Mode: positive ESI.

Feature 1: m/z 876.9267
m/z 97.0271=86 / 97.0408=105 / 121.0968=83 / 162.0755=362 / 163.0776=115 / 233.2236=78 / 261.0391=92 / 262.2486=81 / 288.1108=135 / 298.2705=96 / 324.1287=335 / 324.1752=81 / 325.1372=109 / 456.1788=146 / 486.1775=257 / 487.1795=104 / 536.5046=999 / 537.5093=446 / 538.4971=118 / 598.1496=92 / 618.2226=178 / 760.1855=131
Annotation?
By mass alone: 97.0408 C4H5N2O+. RT = 9.8 min

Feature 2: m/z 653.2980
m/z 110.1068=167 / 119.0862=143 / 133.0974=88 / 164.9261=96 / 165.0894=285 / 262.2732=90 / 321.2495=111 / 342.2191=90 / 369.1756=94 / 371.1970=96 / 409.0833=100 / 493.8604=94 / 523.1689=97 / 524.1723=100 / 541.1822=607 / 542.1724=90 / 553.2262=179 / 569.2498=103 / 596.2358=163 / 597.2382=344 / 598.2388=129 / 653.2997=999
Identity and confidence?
Losses from the precursor: C4H8 to 597.2382. By mass alone: 119.0862 C9H11+. RT = 9.8 min

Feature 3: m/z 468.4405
m/z 84.0790=70 / 85.0628=71 / 95.0854=40 / 97.1073=52 / 102.0888=160 / 109.1096=36 / 111.1252=35 / 128.1062=57 [C7H14NO+] / 151.1537=37 / 164.1507=33 / 195.1877=44 / 204.8892=33 / 223.8781=34 / 311.2927=667 [C20H39O2+] / 312.3007=235 / 328.3238=146 / 368.3521=999 [C23H46NO2+] / 369.3555=256 / 370.3515=34 / 394.3511=49 / 412.3728=43 / 468.4387=557 [C29H58NO3+ (precursor)]
Which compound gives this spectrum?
Best ion formula, uncertain: C29H58NO3+. This scan alone may not settle the call. RT = 10.1 min

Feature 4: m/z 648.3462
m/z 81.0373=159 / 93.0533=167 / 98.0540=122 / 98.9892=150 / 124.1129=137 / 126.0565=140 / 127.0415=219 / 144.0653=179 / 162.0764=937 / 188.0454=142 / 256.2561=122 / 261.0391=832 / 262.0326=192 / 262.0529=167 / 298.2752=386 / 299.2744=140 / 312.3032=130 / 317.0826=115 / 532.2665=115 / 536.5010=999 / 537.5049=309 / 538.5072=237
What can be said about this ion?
By mass alone: 144.0653 C6H10NO3+, 124.1129 C8H14N+, 93.0533 C3H9O3+. RT = 10.2 min

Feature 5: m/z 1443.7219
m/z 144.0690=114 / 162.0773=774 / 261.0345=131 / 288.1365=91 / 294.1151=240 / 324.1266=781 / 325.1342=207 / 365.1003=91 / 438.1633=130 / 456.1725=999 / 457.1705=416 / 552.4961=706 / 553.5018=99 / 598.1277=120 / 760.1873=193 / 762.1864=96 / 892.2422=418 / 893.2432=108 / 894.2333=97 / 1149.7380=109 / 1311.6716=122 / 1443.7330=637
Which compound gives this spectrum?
Losses from the precursor: C5H8O4 to 1311.6716. RT = 10.2 min

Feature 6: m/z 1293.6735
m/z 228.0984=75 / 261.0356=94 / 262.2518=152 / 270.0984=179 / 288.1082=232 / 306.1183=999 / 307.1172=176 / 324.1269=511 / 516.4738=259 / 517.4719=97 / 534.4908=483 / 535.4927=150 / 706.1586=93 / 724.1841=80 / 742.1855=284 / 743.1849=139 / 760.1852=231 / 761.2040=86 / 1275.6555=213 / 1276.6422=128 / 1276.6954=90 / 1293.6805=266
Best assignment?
Losses from the precursor: NH3 to 1276.6422, H2O to 1275.6555. RT = 10.8 min

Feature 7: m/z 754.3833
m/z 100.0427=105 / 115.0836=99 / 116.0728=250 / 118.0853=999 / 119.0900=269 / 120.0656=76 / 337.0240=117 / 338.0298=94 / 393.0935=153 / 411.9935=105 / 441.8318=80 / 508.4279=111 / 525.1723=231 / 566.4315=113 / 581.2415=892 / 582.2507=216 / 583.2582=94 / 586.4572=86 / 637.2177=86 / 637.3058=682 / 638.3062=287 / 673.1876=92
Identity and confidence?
By mass alone: 120.0656 C4H10NO3+, 118.0853 C5H12NO2+. RT = 11.1 min

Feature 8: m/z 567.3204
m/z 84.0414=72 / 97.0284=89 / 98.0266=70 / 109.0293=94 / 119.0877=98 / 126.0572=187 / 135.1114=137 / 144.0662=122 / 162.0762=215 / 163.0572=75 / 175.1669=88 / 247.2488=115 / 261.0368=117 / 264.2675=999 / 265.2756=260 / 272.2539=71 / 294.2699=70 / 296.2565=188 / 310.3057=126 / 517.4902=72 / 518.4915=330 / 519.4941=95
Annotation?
By mass alone: 135.1114 C5H15N2O2+, 109.0293 C6H5O2+. RT = 11.2 min

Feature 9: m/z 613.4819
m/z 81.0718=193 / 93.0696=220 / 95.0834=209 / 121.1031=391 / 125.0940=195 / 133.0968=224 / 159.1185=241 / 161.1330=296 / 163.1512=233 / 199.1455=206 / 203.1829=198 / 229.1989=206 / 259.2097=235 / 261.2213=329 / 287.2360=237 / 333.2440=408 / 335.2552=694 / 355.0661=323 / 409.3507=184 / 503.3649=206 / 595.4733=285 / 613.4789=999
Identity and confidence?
Ion C39H65O5+, likely [M+H]+ of C39H64O5; structure open. Some main peaks are unassigned, so the spectrum may be mixed. RT = 12.0 min

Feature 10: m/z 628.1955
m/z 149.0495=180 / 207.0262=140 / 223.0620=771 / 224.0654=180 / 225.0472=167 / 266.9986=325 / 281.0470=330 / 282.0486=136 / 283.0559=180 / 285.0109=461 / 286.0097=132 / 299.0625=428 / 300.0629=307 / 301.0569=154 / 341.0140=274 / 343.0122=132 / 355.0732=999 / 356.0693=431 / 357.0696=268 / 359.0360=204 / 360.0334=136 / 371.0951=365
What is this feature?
Reads as siloxane background ion. RT = 12.0 min

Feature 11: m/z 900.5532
m/z 83.1107=92 / 96.0892=87 / 135.1191=60 / 176.1509=59 / 179.1392=68 / 185.0392=72 / 188.0892=111 / 209.9204=57 / 220.0373=119 / 251.2120=65 / 261.2255=57 / 261.9866=59 / 268.0548=119 / 284.8250=60 / 286.0772=156 / 304.0905=112 / 304.1939=64 / 597.4868=999 / 598.4952=414 [C35H69NO4P+] / 599.4999=152 / 816.5154=83 [C46H75NO9P+ (CH8O4 lost)] / 817.5311=63
Identity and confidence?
Best ion formula, uncertain: C47H83NO13P+. This scan alone may not settle the call. RT = 12.3 min

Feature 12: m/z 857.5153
m/z 81.0696=109 [C6H9+] / 109.0931=88 / 139.1520=79 / 143.0729=63 / 240.2428=104 / 283.0173=999 / 284.0259=125 / 301.0305=79 / 341.9839=81 / 394.2934=67 / 523.9507=88 / 575.5016=181 / 576.0225=118 / 576.4994=148 / 576.5309=160 / 577.4978=90 / 581.7825=65 / 597.4907=150 [C39H65O4+] / 601.2891=86 / 601.5593=67 [C40H73O3+] / 739.2584=93 / 857.5106=357 [C43H79NaO13P+ (precursor)]
What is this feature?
Probably PI 34:2, C43H79O13P, as [M+Na]+. RT = 12.3 min

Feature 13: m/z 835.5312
m/z 95.0865=166 [C7H11+] / 105.0705=123 [C8H9+] / 109.0985=93 / 123.1136=143 / 137.1331=97 [C10H17+] / 137.1816=78 / 147.1228=78 / 151.1462=76 / 155.0085=104 / 162.8971=82 / 163.1516=93 / 193.1566=82 / 285.1168=80 [C10H21O9+] / 313.2749=93 [C19H37O3+] / 319.0363=80 / 395.2371=80 / 423.8751=80 / 562.1572=78 / 575.5002=999 [C37H67O4+] / 576.5027=234 / 577.5073=110 / 671.1724=89
Identity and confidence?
Ion C43H80O13P+, likely [M+H]+ of C43H79O13P; structure open. Class: Glycerophospholipids. RT = 12.4 min

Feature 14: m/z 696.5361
m/z 85.0323=109 / 104.0702=105 [C4H10NO2+] / 107.0980=92 / 109.0992=98 / 153.0246=79 / 189.1704=79 / 250.2447=79 / 257.2769=98 / 262.2538=999 [C18H32N+] / 263.2552=232 / 264.2581=103 / 272.2562=87 [C16H34NO2+] / 280.2662=175 / 414.2126=142 [C20H32NO8+] / 504.4677=81 / 516.4751=184 [C34H62NO2+] / 516.5425=96 / 517.4760=120 [C38H61+] / 520.7465=88 / 534.5093=186 / 569.8017=103 / 622.0080=85
Best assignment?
Best ion formula, uncertain: C40H74NO8+. RT = 12.5 min

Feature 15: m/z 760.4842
m/z 107.0898=101 / 120.9662=333 / 121.1163=134 / 145.9934=185 / 164.0069=999 [C2H8NNaO4P+] / 165.0121=146 / 175.1547=97 / 182.0248=212 / 184.0735=232 / 187.1113=136 [C13H15O+] / 418.9934=115 / 421.0554=90 / 597.4893=378 / 597.5706=92 / 598.4872=167 / 599.5073=92 [C39H67O4+] / 619.4690=594 [C39H64NaO4+] / 620.4795=265 / 638.5090=95 [C39H69NNaO4+] / 717.4370=201 / 718.4459=173 [C38H66NNaO8P+ (C3H6 lost)] / 760.4880=345 [C41H72NNaO8P+ (precursor)]
What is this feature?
Best ion formula, uncertain: C41H72NNaO8P+. Another ion of the same compound would help confirm this. RT = 12.6 min

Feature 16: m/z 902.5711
m/z 109.1075=135 / 126.0677=107 / 142.0353=109 / 152.0669=101 / 175.1588=101 / 188.0926=88 [C8H14NO4+] / 203.0518=82 / 220.0404=103 / 247.8448=86 / 263.2495=119 / 269.0919=94 [C13H18O4P+] / 285.8055=84 / 305.0857=92 [C12H17O9+] / 305.9772=121 / 556.3080=103 / 599.3751=88 / 599.5021=999 [C39H67O4+] / 600.5037=484 / 601.5083=185 / 734.5132=82 / 819.5495=100 / 902.5643=131 [C47H85NO13P+ (precursor)]
What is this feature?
Ion C47H85NO13P+, likely [M+NH4]+ of C47H81O13P; structure open. RT = 12.8 min

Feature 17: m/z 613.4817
m/z 93.0687=117 [C7H9+] / 105.0685=112 [C8H9+] / 109.1011=183 [C8H13+] / 119.0908=172 / 121.0993=156 / 135.1180=182 [C10H15+] / 147.1151=131 / 149.1318=153 [C11H17+] / 201.1647=124 [C15H21+] / 213.1681=113 / 243.2103=149 [C18H27+] / 259.2070=126 [C18H27O+] / 261.2247=174 / 262.2280=169 / 275.2383=131 [C19H31O+] / 327.2589=115 / 335.2586=183 [C21H35O3+] / 337.2719=144 [C21H37O3+] / 375.2890=118 [C24H39O3+] / 521.4225=123 [C32H57O5+ (C7H8 lost)] / 595.4736=190 [C39H63O4+ (H2O lost)] / 613.4810=999 [C39H65O5+ (precursor)]
Annotation?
Ion C39H65O5+, likely [M+H]+ of C39H64O5; structure open. RT = 12.8 min

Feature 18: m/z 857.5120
m/z 120.9677=94 [C2H2O4P+] / 134.0972=71 / 190.0056=113 / 193.1596=81 [C13H21O+] / 213.0869=77 / 263.2337=67 [C16H32NaO+] / 264.8977=125 / 283.0193=999 / 284.0234=88 / 285.7823=92 / 285.8764=94 / 301.0226=71 / 337.2788=90 / 365.0866=77 / 439.2159=102 / 476.2309=79 / 575.5098=231 / 576.5006=71 / 597.4582=119 / 689.3184=77 / 854.2630=79 / 857.5118=184 [C43H79NaO13P+ (precursor)]
Which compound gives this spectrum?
Ion C43H79NaO13P+, likely [M+Na]+ of C43H79O13P; structure open. Class: Glycerophospholipids. RT = 12.9 min

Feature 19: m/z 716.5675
m/z 96.0931=148 / 141.1434=87 / 191.9180=99 / 198.2303=79 / 252.2696=174 [C17H34N+] / 253.2763=89 / 254.0913=97 / 254.2508=83 / 264.2668=999 [C18H34N+] / 265.2759=180 / 273.3195=77 / 296.2598=79 [C18H34NO2+] / 369.2498=75 [C17H37O8+] / 506.4945=150 [C33H64NO2+] / 518.5049=241 / 519.4958=75 [C38H63+] / 536.5114=176 / 537.4813=89 / 537.5358=77 [C39H69+] / 577.5315=77 / 698.5443=138 / 714.4398=113
Best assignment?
Probably HexCer 34:1;O3, C40H77NO9, as [M+H]+. RT = 13.0 min

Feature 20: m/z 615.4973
m/z 91.0541=149 [C7H7+] / 109.1010=172 [C8H13+] / 133.0958=103 / 135.1141=92 / 205.1978=144 / 241.1975=105 / 243.2105=99 [C18H27+] / 245.1913=101 [C17H25O+] / 260.2052=94 / 261.2198=123 [C18H29O+] / 319.2639=96 [C21H35O2+] / 335.2578=182 [C21H35O3+] / 337.2761=216 [C21H37O3+] / 489.3731=94 / 523.4485=205 [C36H59O2+ (C3H8O3 lost)] / 531.4031=94 [C33H55O5+ (C6H12 lost)] / 541.4722=101 / 545.4487=96 / 597.4815=160 / 598.4977=193 / 599.5135=101 / 615.5001=999 [C39H67O5+ (precursor)]
Best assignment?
Best ion formula, uncertain: C39H67O5+. RT = 13.2 min

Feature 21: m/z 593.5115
m/z 93.0693=77 [C7H9+] / 95.0841=243 [C7H11+] / 97.0962=129 / 109.0997=155 [C8H13+] / 119.0846=77 [C9H11+] / 123.1155=147 [C9H15+] / 136.1148=87 / 147.1109=111 / 149.1346=130 / 153.1214=101 / 189.1667=77 / 239.2381=163 [C16H31O+] / 245.2522=79 / 246.2248=107 / 263.2401=98 / 313.2726=999 [C19H37O3+] / 314.2769=319 / 315.2715=83 / 337.2752=851 [C21H37O3+] / 338.2755=164 / 575.4922=197 / 576.5048=152
What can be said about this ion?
Ion C37H69O5+, likely [M+H]+ of C37H68O5; structure open. This scan alone may not settle the call. RT = 13.4 min

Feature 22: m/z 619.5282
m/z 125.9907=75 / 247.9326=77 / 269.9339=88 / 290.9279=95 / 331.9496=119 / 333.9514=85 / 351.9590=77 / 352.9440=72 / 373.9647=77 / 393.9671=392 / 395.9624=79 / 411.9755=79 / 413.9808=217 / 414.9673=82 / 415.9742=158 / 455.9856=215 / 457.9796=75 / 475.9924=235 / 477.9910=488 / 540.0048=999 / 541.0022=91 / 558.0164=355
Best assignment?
Best ion formula, uncertain: C39H71O5+. Some main peaks are unassigned, so the spectrum may be mixed. RT = 13.6 min

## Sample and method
Sample origin: Solanum tuberosum
Acquired on: maXis Impact
Strain: All Blue
Treatment: Fries
Flesh color: Purple
Method: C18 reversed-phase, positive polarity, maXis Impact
Material: potato tuber
Project: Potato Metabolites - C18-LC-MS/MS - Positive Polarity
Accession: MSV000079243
